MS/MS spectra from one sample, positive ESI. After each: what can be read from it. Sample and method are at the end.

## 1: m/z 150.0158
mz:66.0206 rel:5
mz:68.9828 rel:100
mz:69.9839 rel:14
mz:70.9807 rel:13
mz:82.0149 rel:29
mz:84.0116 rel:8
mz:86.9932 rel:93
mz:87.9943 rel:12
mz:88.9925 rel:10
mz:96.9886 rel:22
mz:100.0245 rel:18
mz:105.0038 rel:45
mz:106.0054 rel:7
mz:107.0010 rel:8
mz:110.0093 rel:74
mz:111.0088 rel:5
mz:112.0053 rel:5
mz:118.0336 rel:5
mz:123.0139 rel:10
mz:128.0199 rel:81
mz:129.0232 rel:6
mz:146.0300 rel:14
Reads as magnesium adduct ion (MgC4H7O3Na+). Retention time: 0.2 min.

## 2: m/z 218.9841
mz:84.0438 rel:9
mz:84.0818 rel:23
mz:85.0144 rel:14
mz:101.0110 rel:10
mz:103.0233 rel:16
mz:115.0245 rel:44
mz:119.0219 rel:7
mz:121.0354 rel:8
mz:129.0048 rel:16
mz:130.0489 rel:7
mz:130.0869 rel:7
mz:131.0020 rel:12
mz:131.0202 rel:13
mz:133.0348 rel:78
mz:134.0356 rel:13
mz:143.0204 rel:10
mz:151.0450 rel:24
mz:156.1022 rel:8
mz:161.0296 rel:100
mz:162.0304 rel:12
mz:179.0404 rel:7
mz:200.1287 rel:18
Formula: undetermined. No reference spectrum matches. Retention time: 0.2 min.

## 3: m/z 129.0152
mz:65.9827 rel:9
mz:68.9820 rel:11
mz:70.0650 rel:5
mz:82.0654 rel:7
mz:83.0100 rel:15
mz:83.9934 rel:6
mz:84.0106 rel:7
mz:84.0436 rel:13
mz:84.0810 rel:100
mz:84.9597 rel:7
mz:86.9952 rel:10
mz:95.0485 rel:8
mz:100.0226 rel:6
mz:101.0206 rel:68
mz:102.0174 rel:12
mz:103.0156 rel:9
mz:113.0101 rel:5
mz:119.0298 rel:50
Reads as magnesium adduct ion (MgC2H5N2O3+). Retention time: 0.3 min.

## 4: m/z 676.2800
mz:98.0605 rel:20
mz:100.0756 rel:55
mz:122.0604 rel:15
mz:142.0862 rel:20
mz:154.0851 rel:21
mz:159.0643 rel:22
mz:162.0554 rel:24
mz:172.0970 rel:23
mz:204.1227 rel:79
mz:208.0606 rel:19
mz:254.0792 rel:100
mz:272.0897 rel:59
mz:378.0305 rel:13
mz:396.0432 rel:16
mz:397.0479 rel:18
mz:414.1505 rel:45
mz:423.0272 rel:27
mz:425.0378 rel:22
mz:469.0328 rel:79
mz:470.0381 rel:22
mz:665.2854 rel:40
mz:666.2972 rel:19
Formula: undetermined. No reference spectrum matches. Retention time: 2.5 min.

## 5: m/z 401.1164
mz:70.0657 rel:10 id:C4H8N+
mz:84.0801 rel:20 id:C5H10N+
mz:99.0560 rel:14 id:C4H7N2O+
mz:110.0704 rel:16
mz:130.0865 rel:16 id:C6H12NO2+
mz:132.0488 rel:16 id:C5H10NOS+
mz:136.0778 rel:13
mz:142.0878 rel:25 id:C7H12NO2+
mz:149.1044 rel:10
mz:159.0594 rel:52 id:C6H11N2OS+
mz:169.0991 rel:10 id:C6H18O3P+
mz:174.0591 rel:12 id:C7H12NO2S+
mz:175.0528 rel:22
mz:183.0440 rel:13
mz:184.0941 rel:15
mz:187.1095 rel:15 id:C8H15N2O3+
mz:201.0685 rel:14
mz:227.1053 rel:10
mz:261.1297 rel:15
mz:303.1392 rel:100 id:C13H23N2O4S+ loss of H3PO4
mz:304.1413 rel:20
mz:399.1700 rel:10
[M+H]+ of C13H25N2O8PS; best candidate, uncertain: S-acetylphosphopantotheine, CC(=O)SCCNC(=O)CCNC(=O)C(O)C(C)(C)COP(=O)(O)O. Retention time: 2.5 min.
Structure candidates for C13H25N2O8PS [M+H]+, most likely first: S-acetylphosphopantotheine, CC(=O)SCCNC(=O)CCNC(=O)C(O)C(C)(C)COP(=O)(O)O, p=0.67 | none of these, p=0.33

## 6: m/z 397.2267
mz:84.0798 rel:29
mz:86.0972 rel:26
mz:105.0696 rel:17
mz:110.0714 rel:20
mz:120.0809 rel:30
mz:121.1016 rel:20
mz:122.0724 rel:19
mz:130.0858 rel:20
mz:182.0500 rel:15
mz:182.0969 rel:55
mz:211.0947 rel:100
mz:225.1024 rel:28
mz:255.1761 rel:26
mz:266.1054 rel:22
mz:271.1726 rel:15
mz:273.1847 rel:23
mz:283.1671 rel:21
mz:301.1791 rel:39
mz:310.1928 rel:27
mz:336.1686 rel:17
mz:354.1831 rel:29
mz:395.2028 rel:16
Fragments with one fitting formula: 121.1016 C9H13+, 120.0809 C8H10N+, 86.0972 C5H12N+, 84.0798 C5H10N+. Commonly read as 120.0809 (phenylalanine immonium), 86.0972 (leucine or isoleucine immonium), 84.0798 (lysine or pipecolate immonium), though other structures fit. Formula: undetermined. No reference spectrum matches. Retention time: 3.7 min.

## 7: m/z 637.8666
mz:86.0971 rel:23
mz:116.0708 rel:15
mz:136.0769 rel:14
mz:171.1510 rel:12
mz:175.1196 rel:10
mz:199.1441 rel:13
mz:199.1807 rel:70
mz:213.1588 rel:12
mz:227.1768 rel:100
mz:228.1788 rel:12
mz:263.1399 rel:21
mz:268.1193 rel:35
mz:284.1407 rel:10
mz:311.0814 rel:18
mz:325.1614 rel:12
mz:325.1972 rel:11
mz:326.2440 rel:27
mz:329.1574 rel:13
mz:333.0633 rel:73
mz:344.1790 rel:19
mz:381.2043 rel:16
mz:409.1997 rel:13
Fragments with one fitting formula: 136.0769 C8H10NO+, 116.0708 C5H10NO2+, 86.0971 C5H12N+. Commonly read as 86.0971 (leucine or isoleucine immonium), though other structures fit. Formula: undetermined. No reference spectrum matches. Retention time: 4.0 min.

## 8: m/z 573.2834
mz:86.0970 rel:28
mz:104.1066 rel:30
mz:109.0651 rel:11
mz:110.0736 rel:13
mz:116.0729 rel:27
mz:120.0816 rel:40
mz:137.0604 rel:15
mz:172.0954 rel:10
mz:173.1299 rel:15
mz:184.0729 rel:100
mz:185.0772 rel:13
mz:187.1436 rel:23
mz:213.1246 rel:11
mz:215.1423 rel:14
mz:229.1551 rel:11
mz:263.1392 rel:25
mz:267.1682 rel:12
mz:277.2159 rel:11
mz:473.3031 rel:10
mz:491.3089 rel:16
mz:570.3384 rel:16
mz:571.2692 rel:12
Fragments with one fitting formula: 120.0816 C8H10N+, 104.1066 C5H14NO+, 86.0970 C5H12N+. Commonly read as 120.0816 (phenylalanine immonium), 104.1066 (choline), though other structures fit. Formula: undetermined. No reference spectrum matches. Retention time: 4.2 min.

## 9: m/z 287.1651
mz:93.0698 rel:6 id:C7H9+
mz:99.0455 rel:6 id:C5H7O2+
mz:105.0699 rel:10 id:C8H9+
mz:121.0654 rel:8 id:C8H9O+
mz:129.0675 rel:7
mz:131.0882 rel:15
mz:133.1025 rel:10 id:C10H13+
mz:137.0965 rel:9 id:C9H13O+
mz:144.0884 rel:6
mz:145.0953 rel:6
mz:147.1165 rel:14 id:C11H15+
mz:149.0988 rel:8
mz:158.0697 rel:7
mz:159.1176 rel:6 id:C12H15+
mz:171.0821 rel:18 id:C12H11O+
mz:172.0887 rel:100
mz:173.0937 rel:7
mz:173.1293 rel:9
mz:185.0960 rel:7 id:C13H13O+
mz:185.1271 rel:7
mz:272.1424 rel:17
mz:287.1613 rel:7 id:precursor
Best ion formula, uncertain: C18H23O3+. Retention time: 4.4 min.

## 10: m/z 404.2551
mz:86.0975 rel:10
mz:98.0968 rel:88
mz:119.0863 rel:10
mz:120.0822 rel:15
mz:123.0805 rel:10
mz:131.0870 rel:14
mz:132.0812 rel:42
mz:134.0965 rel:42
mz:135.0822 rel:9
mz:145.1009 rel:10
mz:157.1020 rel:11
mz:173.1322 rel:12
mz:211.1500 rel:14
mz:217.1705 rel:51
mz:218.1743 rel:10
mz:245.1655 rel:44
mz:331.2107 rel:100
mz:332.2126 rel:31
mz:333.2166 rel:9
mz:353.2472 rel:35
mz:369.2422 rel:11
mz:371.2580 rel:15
Fragments with one fitting formula: 157.1020 C12H13+, 134.0965 C9H12N+, 132.0812 C9H10N+, 131.0870 C10H11+, 120.0822 C8H10N+, 119.0863 C9H11+, 98.0968 C6H12N+, 86.0975 C5H12N+. Candidate ion formulas, none certain: C18H40NNaO5P+ 0.09. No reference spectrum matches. Retention time: 4.4 min.

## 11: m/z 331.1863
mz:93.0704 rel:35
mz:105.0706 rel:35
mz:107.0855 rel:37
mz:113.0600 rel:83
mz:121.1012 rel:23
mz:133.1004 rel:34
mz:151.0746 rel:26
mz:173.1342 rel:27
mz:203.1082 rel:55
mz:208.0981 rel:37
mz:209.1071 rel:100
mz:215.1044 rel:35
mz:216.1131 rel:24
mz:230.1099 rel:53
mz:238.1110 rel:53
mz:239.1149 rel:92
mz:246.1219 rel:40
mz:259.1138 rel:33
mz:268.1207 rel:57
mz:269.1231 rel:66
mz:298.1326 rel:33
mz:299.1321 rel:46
Fragments with one fitting formula: 121.1012 C9H13+, 107.0855 C8H11+, 105.0706 C8H9+, 93.0704 C7H9+. Formula: undetermined. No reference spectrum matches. Retention time: 5.3 min.

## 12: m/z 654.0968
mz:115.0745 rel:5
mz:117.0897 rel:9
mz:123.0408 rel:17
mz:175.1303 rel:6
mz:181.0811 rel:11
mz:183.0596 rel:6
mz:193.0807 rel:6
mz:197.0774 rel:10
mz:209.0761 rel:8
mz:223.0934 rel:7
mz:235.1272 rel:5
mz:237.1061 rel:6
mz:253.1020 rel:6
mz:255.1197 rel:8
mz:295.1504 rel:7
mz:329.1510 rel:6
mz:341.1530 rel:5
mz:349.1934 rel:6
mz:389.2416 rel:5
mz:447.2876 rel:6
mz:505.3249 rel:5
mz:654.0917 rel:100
Formula: undetermined. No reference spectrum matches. Retention time: 9.2 min.

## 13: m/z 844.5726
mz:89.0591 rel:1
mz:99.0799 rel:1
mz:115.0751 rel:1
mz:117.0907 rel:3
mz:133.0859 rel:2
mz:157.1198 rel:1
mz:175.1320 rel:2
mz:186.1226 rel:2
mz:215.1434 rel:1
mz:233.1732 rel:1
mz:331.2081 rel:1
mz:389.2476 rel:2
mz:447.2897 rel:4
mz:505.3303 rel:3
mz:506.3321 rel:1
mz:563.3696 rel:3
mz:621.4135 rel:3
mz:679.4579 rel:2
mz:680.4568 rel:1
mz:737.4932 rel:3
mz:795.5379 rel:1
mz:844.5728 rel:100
Fragments with one fitting formula: 89.0591 C4H9O2+. Commonly read as 89.0591 (polyethylene glycol unit), though other structures fit. Formula: undetermined. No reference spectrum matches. Retention time: 9.7 min.

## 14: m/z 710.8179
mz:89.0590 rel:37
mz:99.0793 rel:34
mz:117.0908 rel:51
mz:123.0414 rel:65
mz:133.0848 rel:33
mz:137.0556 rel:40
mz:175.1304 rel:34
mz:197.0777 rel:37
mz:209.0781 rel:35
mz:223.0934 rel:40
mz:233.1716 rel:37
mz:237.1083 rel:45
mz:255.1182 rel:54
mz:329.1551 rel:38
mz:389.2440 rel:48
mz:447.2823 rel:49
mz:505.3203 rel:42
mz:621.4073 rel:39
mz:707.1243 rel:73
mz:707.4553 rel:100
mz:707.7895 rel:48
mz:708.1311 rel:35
Fragments with one fitting formula: 89.0590 C4H9O2+. Commonly read as 89.0590 (polyethylene glycol unit), though other structures fit. Formula: undetermined. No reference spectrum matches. Retention time: 9.7 min.

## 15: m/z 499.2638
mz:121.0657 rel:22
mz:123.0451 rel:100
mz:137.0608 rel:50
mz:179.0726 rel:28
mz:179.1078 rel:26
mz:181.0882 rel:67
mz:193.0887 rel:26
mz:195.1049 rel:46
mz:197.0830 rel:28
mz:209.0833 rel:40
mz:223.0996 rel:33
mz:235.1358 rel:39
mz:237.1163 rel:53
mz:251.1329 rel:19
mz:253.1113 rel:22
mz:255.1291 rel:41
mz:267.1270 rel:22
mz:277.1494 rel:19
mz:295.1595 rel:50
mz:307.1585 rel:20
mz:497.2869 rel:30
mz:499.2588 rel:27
Fragments with one fitting formula: 123.0451 C7H7O2+, 121.0657 C8H9O+. Formula: undetermined. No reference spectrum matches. Retention time: 11.1 min.

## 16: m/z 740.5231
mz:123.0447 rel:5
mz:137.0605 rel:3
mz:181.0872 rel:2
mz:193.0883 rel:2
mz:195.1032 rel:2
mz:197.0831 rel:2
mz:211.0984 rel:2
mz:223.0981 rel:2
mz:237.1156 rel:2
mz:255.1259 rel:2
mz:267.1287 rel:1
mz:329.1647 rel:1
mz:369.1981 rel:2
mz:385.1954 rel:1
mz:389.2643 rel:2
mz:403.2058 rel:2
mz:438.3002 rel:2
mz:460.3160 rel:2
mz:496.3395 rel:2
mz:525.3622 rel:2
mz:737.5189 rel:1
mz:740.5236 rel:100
Candidate ion formulas, none certain: C41H75NO8P+ 0.29. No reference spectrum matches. Retention time: 11.1 min.

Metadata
Species: Mus musculus
MS platform: maXis
Preparation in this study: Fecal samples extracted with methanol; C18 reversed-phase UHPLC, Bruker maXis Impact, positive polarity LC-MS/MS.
Extract: methanol
Method: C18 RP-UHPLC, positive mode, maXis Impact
Material: feces
Study: SEED Mouse Fecal
Repository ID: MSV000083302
